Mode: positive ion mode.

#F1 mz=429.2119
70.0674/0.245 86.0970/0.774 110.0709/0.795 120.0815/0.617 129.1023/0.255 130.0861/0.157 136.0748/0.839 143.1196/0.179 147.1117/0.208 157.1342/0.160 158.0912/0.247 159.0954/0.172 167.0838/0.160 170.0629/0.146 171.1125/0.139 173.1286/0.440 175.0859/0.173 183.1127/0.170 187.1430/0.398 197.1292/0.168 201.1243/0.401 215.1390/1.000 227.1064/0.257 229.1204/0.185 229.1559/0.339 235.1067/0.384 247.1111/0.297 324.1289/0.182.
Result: Best ion formula, uncertain: C20H30N4NaO5+. Another ion of the same compound would help confirm this. Estimated probability 0.61. Retention 3.0 min.
Peak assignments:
  86.0970: C5H12N+
  110.0709: C5H8N3+
  130.0861: C6H12NO2+
  136.0748: C8H10NO+
  157.1342: C8H17N2O+
  171.1125: C8H15N2O2+
  173.1286: C8H17N2O2+
  175.0859: C10H11N2O+
  183.1127: C9H15N2O2+
  201.1243: C12H18NaO+
  215.1390: C10H19N2O3+
  227.1064: C15H15O2+
  229.1204: C13H18NaO2+
  229.1559: C14H22NaO+
  235.1067: C12H15N2O3+
  247.1111: C18H15O+

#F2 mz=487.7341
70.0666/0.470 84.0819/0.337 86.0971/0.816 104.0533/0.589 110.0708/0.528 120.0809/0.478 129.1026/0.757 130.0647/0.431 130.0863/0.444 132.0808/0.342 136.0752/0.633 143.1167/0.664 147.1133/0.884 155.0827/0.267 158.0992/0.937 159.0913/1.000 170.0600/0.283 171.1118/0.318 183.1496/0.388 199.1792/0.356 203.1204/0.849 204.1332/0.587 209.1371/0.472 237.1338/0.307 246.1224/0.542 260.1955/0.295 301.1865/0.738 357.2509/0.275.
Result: Low-mass fragments fit 159.0913 C10H11N2+, 147.1133 C6H15N2O2+, 132.0808 C9H10N+, 130.0863 C6H12NO2+, 130.0647 C9H8N+, 110.0708 C5H8N3+. Retention 3.1 min.

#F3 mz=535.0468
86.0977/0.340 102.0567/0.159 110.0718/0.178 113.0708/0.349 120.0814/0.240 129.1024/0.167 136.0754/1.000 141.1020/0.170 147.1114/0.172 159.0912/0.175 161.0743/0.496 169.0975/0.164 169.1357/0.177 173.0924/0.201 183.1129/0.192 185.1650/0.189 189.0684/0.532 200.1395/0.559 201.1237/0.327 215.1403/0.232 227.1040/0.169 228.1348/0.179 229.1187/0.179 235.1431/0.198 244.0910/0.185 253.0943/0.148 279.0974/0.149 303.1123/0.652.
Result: Low-mass fragments fit 173.0924 C7H13N2O3+, 169.0975 C8H13N2O2+, 159.0912 C10H11N2+, 141.1020 C7H13N2O+, 136.0754 C8H10NO+, 113.0708 C5H9N2O+. Retention 3.2 min.

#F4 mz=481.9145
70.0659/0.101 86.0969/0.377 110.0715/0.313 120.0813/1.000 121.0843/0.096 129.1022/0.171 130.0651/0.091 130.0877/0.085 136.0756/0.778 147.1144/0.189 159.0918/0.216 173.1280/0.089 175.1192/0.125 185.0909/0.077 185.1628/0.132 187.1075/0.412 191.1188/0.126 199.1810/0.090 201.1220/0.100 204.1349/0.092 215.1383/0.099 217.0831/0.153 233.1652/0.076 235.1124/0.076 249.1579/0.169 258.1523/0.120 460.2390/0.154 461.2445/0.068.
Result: Low-mass fragments fit 159.0918 C10H11N2+, 136.0756 C8H10NO+, 130.0651 C9H8N+, 110.0715 C5H8N3+, 86.0969 C5H12N+. Retention 3.3 min.

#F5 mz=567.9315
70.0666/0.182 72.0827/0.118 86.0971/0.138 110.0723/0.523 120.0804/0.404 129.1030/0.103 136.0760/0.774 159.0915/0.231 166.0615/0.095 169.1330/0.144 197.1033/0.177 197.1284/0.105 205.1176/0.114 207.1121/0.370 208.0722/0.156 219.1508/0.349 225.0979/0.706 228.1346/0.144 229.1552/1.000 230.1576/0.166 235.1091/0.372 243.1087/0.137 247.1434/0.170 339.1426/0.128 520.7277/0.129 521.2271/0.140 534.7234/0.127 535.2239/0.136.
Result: Low-mass fragments fit 159.0915 C10H11N2+, 136.0760 C8H10NO+, 86.0971 C5H12N+. Retention 3.4 min.

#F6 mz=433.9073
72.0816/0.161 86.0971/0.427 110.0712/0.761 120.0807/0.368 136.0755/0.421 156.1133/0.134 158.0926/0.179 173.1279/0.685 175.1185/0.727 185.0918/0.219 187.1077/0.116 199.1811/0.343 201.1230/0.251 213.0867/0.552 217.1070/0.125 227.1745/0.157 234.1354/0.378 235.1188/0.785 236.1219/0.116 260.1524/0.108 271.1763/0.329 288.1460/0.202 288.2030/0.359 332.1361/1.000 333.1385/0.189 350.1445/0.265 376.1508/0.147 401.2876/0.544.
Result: Low-mass fragments fit 158.0926 C6H12N3O2+, 156.1133 C7H14N3O+, 136.0755 C8H10NO+, 110.0712 C5H8N3+. Retention 3.6 min.

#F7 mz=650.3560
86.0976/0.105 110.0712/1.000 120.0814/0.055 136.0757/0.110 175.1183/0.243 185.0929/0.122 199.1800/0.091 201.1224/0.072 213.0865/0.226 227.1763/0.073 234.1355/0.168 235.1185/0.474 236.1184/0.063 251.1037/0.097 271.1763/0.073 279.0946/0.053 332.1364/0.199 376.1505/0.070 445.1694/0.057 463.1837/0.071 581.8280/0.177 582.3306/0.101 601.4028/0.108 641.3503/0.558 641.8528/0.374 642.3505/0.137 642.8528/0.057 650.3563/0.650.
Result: Low-mass fragments fit 136.0757 C8H10NO+, 110.0712 C5H8N3+. Retention 3.6 min.

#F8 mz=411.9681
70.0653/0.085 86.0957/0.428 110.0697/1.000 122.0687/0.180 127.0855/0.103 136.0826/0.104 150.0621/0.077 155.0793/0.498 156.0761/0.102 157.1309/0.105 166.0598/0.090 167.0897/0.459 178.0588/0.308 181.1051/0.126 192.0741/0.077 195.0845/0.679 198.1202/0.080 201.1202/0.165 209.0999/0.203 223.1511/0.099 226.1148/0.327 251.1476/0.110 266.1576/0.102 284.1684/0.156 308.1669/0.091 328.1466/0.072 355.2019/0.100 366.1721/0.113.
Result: Low-mass fragments fit 156.0761 C6H10N3O2+, 70.0653 C4H8N+. Retention 3.7 min.

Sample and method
Organism or sample type: Mus musculus
MS platform: impact
Study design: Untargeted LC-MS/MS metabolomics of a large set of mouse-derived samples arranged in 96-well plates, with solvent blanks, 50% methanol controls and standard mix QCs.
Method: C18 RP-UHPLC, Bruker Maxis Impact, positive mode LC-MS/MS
